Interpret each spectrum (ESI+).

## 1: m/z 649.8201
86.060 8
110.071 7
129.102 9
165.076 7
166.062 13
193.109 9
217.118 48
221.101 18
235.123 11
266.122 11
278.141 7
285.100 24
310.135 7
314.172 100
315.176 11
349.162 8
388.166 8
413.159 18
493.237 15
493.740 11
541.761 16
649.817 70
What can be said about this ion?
Small ions: 165.076 C6H13O5+, 129.102 C6H13N2O+, 110.071 C5H8N3+, 86.060 C4H8NO+. No formula scored well. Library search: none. Retention time: 132 s.

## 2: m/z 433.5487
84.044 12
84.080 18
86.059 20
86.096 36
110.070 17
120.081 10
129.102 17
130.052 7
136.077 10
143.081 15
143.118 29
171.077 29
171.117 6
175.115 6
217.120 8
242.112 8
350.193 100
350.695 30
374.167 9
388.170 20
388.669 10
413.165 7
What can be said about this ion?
Small ions: 171.077 C7H11N2O3+, 143.118 C7H15N2O+, 143.081 C6H11N2O2+, 129.102 C6H13N2O+, 86.096 C5H12N+. Commonly read as 86.096 (leucine or isoleucine immonium), though other structures fit. No formula scored well. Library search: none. Retention time: 139 s.

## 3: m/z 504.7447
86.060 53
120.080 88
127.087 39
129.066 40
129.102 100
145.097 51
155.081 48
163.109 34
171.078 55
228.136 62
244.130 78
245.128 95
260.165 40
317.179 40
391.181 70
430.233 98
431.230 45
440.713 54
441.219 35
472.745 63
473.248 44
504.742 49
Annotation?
Small ions: 155.081 C7H11N2O2+, 145.097 C6H13N2O2+, 129.102 C6H13N2O+, 129.066 C5H9N2O2+, 86.060 C4H8NO+. No formula scored well. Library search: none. Retention time: 140 s.

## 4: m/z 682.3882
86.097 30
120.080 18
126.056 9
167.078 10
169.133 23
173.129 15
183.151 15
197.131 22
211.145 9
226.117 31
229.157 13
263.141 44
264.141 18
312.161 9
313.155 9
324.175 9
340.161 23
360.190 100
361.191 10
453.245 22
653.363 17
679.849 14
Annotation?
Small ions: 86.097 C5H12N+. Commonly read as 86.097 (leucine or isoleucine immonium), though other structures fit. No formula scored well. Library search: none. Retention time: 174 s.

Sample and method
Source given for the study: Homo sapiens
Mass spectrometer: maXis
Study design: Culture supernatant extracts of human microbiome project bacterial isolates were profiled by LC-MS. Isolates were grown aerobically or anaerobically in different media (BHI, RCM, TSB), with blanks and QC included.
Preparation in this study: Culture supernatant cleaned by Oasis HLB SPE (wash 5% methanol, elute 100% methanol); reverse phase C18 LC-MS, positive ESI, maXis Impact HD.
Medium: reinforced clostridial medium
Material: culture supernatant
Setting: aerobic
Extract: SPE, 100% methanol elution
Method: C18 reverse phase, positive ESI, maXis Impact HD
Strain: Rothia dentocariosa M567
Data set: HMP cultures full set
Accession: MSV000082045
